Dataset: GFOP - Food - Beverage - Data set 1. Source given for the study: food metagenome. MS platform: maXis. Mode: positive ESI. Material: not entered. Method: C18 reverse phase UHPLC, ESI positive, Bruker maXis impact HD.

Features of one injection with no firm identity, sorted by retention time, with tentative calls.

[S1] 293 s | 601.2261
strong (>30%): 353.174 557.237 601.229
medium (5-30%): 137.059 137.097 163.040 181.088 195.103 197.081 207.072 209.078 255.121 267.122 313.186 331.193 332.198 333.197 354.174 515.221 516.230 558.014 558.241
Ion formula probably C29H38NaO12+.
Peak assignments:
- 137.097 = C9H13O+
- 163.040 = C9H7O3+
- 181.088 = C10H13O3+
- 195.103 = C11H15O3+
- 333.197 = C16H29O7+
- 515.221 = C24H35O12+ (loss of C5H3Na)
- 557.237 = C28H38NaO10+ (loss of CO2)
- 601.229 = precursor

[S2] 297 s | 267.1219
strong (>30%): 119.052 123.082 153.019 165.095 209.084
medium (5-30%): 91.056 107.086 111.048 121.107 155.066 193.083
C12H20NaO5+; most likely C12H20O5 as [M+Na]+. No structure assigned. This ion alone may not settle the call.
Peak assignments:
- 91.056 = C7H7+ (loss of C5H13NaO5)
- 107.086 = C8H11+ (loss of C4H9NaO5)
- 119.052 = C8H7O+ (loss of C4H13NaO4)
- 123.082 = C8H11O+ (loss of C4H9NaO4)
- 153.019 = C5H6NaO4+ (loss of C7H14O)
- 193.083 = C9H14NaO3+ (loss of C3H6O2)

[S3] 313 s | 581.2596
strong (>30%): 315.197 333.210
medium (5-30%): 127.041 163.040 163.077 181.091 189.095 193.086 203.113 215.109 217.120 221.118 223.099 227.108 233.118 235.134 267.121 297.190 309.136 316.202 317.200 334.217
Ion formula probably C29H41O12+.
Peak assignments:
- 127.041 = C6H7O3+
- 163.040 = C9H7O3+
- 163.077 = C10H11O2+
- 189.095 = C12H13O2+
- 193.086 = C11H13O3+
- 215.109 = C14H15O2+
- 221.118 = C13H17O3+
- 223.099 = C12H15O4+
- 227.108 = C15H15O2+
- 233.118 = C14H17O3+
- 235.134 = C14H19O3+
- 267.121 = C21H15+
- 297.190 = C20H25O2+
- 309.136 = C16H21O6+
- 315.197 = C20H27O3+
- 333.210 = C20H29O4+

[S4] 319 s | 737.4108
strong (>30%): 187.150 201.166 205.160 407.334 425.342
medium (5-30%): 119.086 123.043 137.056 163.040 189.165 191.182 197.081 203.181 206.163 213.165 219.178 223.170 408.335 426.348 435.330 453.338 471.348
Ion formula probably C39H61O13+.
Peak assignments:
- 119.086 = C9H11+
- 163.040 = C9H7O3+
- 187.150 = C14H19+
- 189.165 = C14H21+
- 191.182 = C14H23+
- 197.081 = C10H13O4+
- 201.166 = C15H21+
- 203.181 = C15H23+
- 205.160 = C14H21O+
- 213.165 = C16H21+
- 219.178 = C15H23O+
- 223.170 = C14H23O2+
- 407.334 = C29H43O+
- 425.342 = C29H45O2+
- 435.330 = C30H43O2+
- 453.338 = C30H45O3+
- 471.348 = C30H47O4+

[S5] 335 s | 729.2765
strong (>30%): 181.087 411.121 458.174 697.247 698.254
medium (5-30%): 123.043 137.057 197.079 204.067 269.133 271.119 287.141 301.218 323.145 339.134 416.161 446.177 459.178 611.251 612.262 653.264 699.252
[M+H]+ of C38H40N4O11, probably Sao-PxB, C=CC1=C(C)C(=Cc2[nH]c(C3c4[nH]c(Cc5[nH]c(C=O)c(C)c5CCOC(=O)CC(=O)O)c(C)c4C(=O)C3C(=O)OC)c(CCC(=O)O)c2C)NC1=O.
Peak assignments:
- 181.087 = C10H13O3+
- 197.079 = C5H13N2O6+
- 204.067 = C11H10NO3+
- 287.141 = C16H19N2O3+
- 653.264 = C36H37N4O8+ (loss of C2H4O3)
Ranked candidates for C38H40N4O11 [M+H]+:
- Sao-PxB, C=CC1=C(C)C(=Cc2[nH]c(C3c4[nH]c(Cc5[nH]c(C=O)c(C)c5CCOC(=O)CC(=O)O)c(C)c4C(=O)C3C(=O)OC)c(CCC(=O)O)c2C)NC1=O: 71%
- not listed: 29%

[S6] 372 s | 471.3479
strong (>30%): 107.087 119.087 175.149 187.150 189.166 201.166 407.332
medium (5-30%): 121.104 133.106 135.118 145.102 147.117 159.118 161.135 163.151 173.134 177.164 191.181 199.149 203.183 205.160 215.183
C30H47O4+; most likely C30H46O4 as [M+H]+. No structure assigned.
Peak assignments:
- 107.087 = C8H11+
- 119.087 = C9H11+
- 121.104 = C9H13+
- 135.118 = C10H15+
- 145.102 = C11H13+
- 147.117 = C11H15+
- 159.118 = C12H15+
- 161.135 = C12H17+
- 163.151 = C12H19+
- 173.134 = C13H17+
- 175.149 = C13H19+
- 177.164 = C13H21+
- 187.150 = C14H19+
- 189.166 = C14H21+
- 191.181 = C14H23+
- 199.149 = C15H19+
- 201.166 = C15H21+
- 203.183 = C15H23+
- 205.160 = C14H21O+
- 215.183 = C16H23+
- 407.332 = C29H43O+ (loss of CH2O2 + H2O)
Ranked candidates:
- CC1(C)CCC2(C(=O)O)CCC3(C)C(=CCC4C5(C)CCC(=O)C(C)(CO)C5CCC43C)C2C1 as [M+H]+: 6%
- C=C(C)C1CCC2(C(=O)O)CCC3(C)C(CCC4C5(C)CCC(=O)C(C)(C)C5C(O)CC43C)C12 as [M+H]+: 6%
- Asiatic Acid, CC1CCC2(C(=O)O)CCC3(C)C(=CCC4C5(C)CC(O)C(O)C(C)(CO)C5CCC43C)C2C1C as [M+H-H2O]+: 3%
- not listed: 85%

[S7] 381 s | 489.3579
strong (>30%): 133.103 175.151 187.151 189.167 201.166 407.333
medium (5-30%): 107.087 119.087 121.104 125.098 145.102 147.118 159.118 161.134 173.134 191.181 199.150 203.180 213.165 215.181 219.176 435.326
Likely euscaphic acid, CC1CCC2(C(=O)O)CCC3(C)C(=CCC4C5(C)CC(O)C(O)C(C)(C)C5CCC43C)C2C1(C)O or a close isomer (C30H48O5, [M+H]+).
Peak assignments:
- 107.087 = C8H11+
- 119.087 = C9H11+
- 121.104 = C9H13+
- 125.098 = C8H13O+
- 133.103 = C10H13+
- 145.102 = C11H13+
- 147.118 = C11H15+
- 159.118 = C12H15+
- 161.134 = C12H17+
- 173.134 = C13H17+
- 175.151 = C13H19+
- 187.151 = C14H19+
- 189.167 = C14H21+
- 191.181 = C14H23+
- 199.150 = C15H19+
- 201.166 = C15H21+
- 203.180 = C15H23+
- 213.165 = C16H21+
- 215.181 = C16H23+
- 219.176 = C15H23O+
- 407.333 = C29H43O+ (loss of CH6O4)
- 435.326 = C30H43O2+ (loss of 3 H2O)
Ranked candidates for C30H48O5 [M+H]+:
- euscaphic acid, CC1CCC2(C(=O)O)CCC3(C)C(=CCC4C5(C)CC(O)C(O)C(C)(C)C5CCC43C)C2C1(C)O: 31%
- arjunic acid, CC1(C)CCC2(C(=O)O)CCC3(C)C(=CCC4C5(C)CC(O)C(O)C(C)(C)C5CCC43C)C2C1O: 7%
- CC(C(=O)O)C1(O)CCC2C3=CCC4C5(C)CC(O)C(O)C(C)(C)C5CCC4(C)C3(C)CCC21C: 4%
- CC1(C)CCC2(C(=O)O)CCC3(C)C(=CCC4C5(C)CC(O)C(O)C(C)(C)C5CCC43C)C2(O)C1: 4%
- not listed: 54%

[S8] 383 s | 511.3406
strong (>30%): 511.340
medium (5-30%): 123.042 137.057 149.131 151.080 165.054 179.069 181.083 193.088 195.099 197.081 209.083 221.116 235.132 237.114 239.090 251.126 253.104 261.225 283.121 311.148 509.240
Ion formula probably C30H48NaO5+. This ion alone may not settle the call.
Peak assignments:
- 165.054 = C7H10NaO3+
- 179.069 = C8H12NaO3+
- 195.099 = C9H16NaO3+
- 221.116 = C11H18NaO3+
- 235.132 = C12H20NaO3+
- 251.126 = C12H20NaO4+
- 261.225 = C18H29O+
- 511.340 = precursor

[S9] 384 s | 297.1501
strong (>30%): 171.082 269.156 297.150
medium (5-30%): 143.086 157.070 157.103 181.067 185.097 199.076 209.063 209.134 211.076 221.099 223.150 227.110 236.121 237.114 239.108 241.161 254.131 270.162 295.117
C19H21O3+; most likely C19H20O3 as [M+H]+. No structure assigned.
Peak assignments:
- 143.086 = C11H11+ (loss of C8H10O3)
- 157.103 = C12H13+ (loss of C7H8O3)
- 171.082 = C12H11O+ (loss of C7H10O2)
- 181.067 = C13H9O+ (loss of C6H12O2)
- 185.097 = C13H13O+ (loss of C6H8O2)
- 199.076 = C13H11O2+ (loss of C6H10O)
- 209.063 = C14H9O2+ (loss of C5H12O)
- 209.134 = C16H17+ (loss of C3H4O3)
- 211.076 = C14H11O2+ (loss of C5H10O)
- 221.099 = C16H13O+ (loss of C3H8O2)
- 223.150 = C17H19+ (loss of C2H2O3)
- 227.110 = C15H15O2+ (loss of C4H6O)
- 239.108 = C16H15O2+ (loss of C3H6O)
- 241.161 = C17H21O+ (loss of C2O2)
- 269.156 = C18H21O2+ (loss of CO)
- 297.150 = precursor
Ranked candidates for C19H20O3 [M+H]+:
- CC1=COC2c3ccc4c(c3C(=O)C(=O)C12)CCCC4(C)C: 26%
- CC1(C)CCCc2c1ccc1c3c(c(=O)oc(=O)c21)CCC3 (in silico): 4%
- not listed: 70%

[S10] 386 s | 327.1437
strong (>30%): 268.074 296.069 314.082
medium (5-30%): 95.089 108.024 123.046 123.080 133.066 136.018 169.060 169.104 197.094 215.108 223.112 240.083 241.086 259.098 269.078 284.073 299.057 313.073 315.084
Ion formula probably C16H23O7+. The call may need more than this one scan. Much of the strong signal is not assigned to this ion.

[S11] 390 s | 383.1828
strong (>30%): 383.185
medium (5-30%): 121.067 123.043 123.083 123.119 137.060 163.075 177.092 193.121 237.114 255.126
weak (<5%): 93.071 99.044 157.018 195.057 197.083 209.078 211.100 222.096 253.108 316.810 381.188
Ion formula probably C21H28NaO5+. A better scan would help confirm this.
Peak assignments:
- 93.071 = C7H9+
- 121.067 = C8H9O+
- 123.083 = C8H11O+
- 123.119 = C9H15+
- 163.075 = C8H12NaO2+
- 193.121 = C10H18NaO2+ (loss of C11H10O3)
- 211.100 = C11H15O4+ (loss of C10H13NaO)
- 383.185 = precursor
Ranked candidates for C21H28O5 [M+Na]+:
- 7'-O-Ethylmarmi, CCOC(C)(C)C(O)CCC(C)=CCOc1ccc2ccc(=O)oc2c1: 28%
- not listed: 72%

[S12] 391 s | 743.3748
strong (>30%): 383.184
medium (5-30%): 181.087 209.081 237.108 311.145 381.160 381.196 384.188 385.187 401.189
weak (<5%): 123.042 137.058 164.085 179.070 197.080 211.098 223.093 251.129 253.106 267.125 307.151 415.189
Ion formula probably C42H56NaO10+.
Peak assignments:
- 381.160 = C19H25O8+

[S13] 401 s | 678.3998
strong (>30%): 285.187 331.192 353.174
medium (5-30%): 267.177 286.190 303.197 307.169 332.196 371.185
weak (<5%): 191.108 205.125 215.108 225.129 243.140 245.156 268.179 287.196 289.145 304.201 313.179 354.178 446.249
Ion formula probably C40H56NO8+. This ion alone may not settle the call.
Peak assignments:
- 215.108 = C14H15O2+
- 243.140 = C16H19O2+
- 267.177 = C19H23O+
- 285.187 = C19H25O2+
- 303.197 = C19H27O3+
- 307.169 = C21H23O2+
- 331.192 = C20H27O4+
- 353.174 = C22H25O4+

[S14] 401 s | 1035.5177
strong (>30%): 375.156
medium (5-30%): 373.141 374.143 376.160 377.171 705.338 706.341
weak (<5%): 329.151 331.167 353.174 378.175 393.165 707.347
A weak lead: LPG 18:3, C24H43O9P, [2M+Na]+. This ion alone may not settle the call.

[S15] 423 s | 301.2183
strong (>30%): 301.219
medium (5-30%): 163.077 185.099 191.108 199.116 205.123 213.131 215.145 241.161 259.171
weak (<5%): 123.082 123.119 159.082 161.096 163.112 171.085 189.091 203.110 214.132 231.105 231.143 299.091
C20H29O2+; most likely C20H28O2 as [M+H]+. No structure assigned.
Peak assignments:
- 123.082 = C8H11O+ (loss of C12H18O)
- 123.119 = C9H15+ (loss of C11H14O2)
- 159.082 = C11H11O+ (loss of C9H18O)
- 161.096 = C11H13O+ (loss of C9H16O)
- 163.077 = C10H11O2+ (loss of C10H18)
- 163.112 = C11H15O+ (loss of C9H14O)
- 185.099 = C13H13O+ (loss of C7H16O)
- 189.091 = C12H13O2+ (loss of C8H16)
- 191.108 = C12H15O2+ (loss of C8H14)
- 203.110 = C13H15O2+ (loss of C7H14)
- 205.123 = C13H17O2+ (loss of C7H12)
- 213.131 = C15H17O+ (loss of C5H12O)
- 215.145 = C15H19O+ (loss of C5H10O)
- 231.143 = C15H19O2+ (loss of C5H10)
- 241.161 = C17H21O+ (loss of C3H8O)
- 259.171 = C17H23O2+ (loss of C3H6)
- 301.219 = precursor
Ranked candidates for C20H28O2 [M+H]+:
- Sugiol, CC(C)c1cc2c(cc1O)C1(C)CCCC(C)(C)C1CC2=O: 18%
- CC(C)c1cc2c(cc1O)C(=O)CC1C(C)(C)CCCC21C: 9%
- CC(C)c1c(O)ccc2c1CC(=O)C1C(C)(C)CCCC21C: 8%
- CC(C)c1c(O)ccc2c1CC1OCC3(C)CCCC2(C)C13: 5%
- not listed: 60%
